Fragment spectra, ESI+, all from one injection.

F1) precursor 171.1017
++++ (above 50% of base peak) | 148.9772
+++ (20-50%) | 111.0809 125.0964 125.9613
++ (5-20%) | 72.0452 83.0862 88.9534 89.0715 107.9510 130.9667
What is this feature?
C9H15O3+; most likely C9H14O3 as [M+H]+. No structure assigned. Some main peaks are unassigned, so the spectrum may be mixed. Retention time: 8.7 min.

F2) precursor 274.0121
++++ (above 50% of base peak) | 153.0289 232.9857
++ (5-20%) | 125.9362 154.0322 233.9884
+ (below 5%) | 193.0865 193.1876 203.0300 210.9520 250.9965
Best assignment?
Tentative formulas, best first: C11H13ClNOS2+ (78% of fragment height). If right, neutral C11H12ClNOS2, [M+H]+. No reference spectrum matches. Retention time: 8.7 min.

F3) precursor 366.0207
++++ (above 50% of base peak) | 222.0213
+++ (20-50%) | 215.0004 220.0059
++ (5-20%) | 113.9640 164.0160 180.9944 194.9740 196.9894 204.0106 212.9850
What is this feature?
Probably not a sample metabolite as such: iron adduct ion, FeC13H16N3O4S+. Retention time: 8.8 min.

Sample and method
Sample origin: Equus caballus
Study design: Plasma from Arabian horses with equine metabolic syndrome (obesity, hyperinsulinemia) and matched controls was profiled by untargeted LC-MS to find metabolic markers. Groups are control, EMS and EMS treated.
This injection: material: blood plasma; method: dd-MS2 acquisition; health: equine metabolic syndrome (EMS treated group)
Dataset: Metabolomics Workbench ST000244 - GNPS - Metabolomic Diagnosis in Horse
